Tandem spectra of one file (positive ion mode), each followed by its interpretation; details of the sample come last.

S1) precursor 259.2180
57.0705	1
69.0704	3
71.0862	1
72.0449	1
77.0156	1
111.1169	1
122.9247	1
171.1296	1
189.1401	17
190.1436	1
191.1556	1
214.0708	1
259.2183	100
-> Low-mass fragments fit 71.0862 C5H11+, 69.0704 C5H9+. RT 840 s. Energy setting: 30.

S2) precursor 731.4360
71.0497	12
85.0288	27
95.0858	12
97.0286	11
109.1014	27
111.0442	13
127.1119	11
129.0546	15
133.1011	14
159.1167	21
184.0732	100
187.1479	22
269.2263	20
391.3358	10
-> Candidate ion formulas, none certain: C41H63O11+ (score 0.77, explains 96%). The first would be C41H62O11 as [M+H]+. Under C41H63O11+: peaks explained: 391.3358 C29H43+, 269.2263 C20H29+, 187.1479 C14H19+, 159.1167 C12H15+, 133.1011 C10H13+, 129.0546 C6H9O3+, 127.1119 C8H15O+, 111.0442 C6H7O2+, 109.1014 C8H13+, 97.0286 C5H5O2+, 95.0858 C7H11+, 85.0288 C4H5O2+, 71.0497 C4H7O+. RT 841 s. Energy setting: 30.

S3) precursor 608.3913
86.0969	6	C5H12N+
184.0732	100	C5H15NO4P+
185.0773	2
-> Tentatively the lipid PC 22:1;O (C30H58NO9P, [M+H]+). RT 841 s. Energy setting: 30.

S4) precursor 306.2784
67.0549	21	C5H7+
72.0449	21	C3H6NO+
81.0705	32	C6H9+
95.0859	33	C7H11+
109.1016	22	C8H13+
114.0913	9	C6H12NO+
121.1015	8	C9H13+
123.1169	9	C9H15+
128.1068	10	C7H14NO+
142.1228	7	C8H16NO+
156.1380	9	C9H18NO+
170.1539	18	C10H20NO+
243.2106	8	C18H27+ (C2H9NO lost)
306.2787	100	C20H36NO+ precursor
-> Likely the lipid FA 18:3 amide of dimethylamine (C20H35NO, [M+H]+). RT 841 s. Energy setting: 30.

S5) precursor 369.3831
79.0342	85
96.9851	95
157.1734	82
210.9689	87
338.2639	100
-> Best ion formula, uncertain: C23H49N2O+. Some main peaks are unassigned, so the spectrum may be mixed. RT 842 s. Energy setting: 30.

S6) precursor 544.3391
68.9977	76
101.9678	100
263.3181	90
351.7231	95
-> Best ion formula, uncertain: C28H51NO7P+. A better scan would help confirm this. Some main peaks are unassigned, so the spectrum may be mixed. RT 842 s. Energy setting: 30.

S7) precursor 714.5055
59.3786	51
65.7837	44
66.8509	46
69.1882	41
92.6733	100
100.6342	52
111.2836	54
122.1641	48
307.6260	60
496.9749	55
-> Best ion formula, uncertain: C39H73NO8P+. This ion alone may not settle the call. Some main peaks are unassigned, so the spectrum may be mixed. RT 842 s. Energy setting: 30.

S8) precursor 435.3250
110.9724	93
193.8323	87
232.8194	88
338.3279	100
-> Best ion formula, uncertain: C30H43O2+. This ion alone may not settle the call. Some main peaks are unassigned, so the spectrum may be mixed. RT 843 s. Energy setting: 30.

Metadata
Organism or sample type: Mus musculus
Mass spectrometer: Thermo Q Exactive Orbitrap
Method: positive mode
Treatment: unilateral ischemia-reperfusion (UIR)
Time: day 21 after surgery
Strain: C57BL/6
Material: kidney
Study: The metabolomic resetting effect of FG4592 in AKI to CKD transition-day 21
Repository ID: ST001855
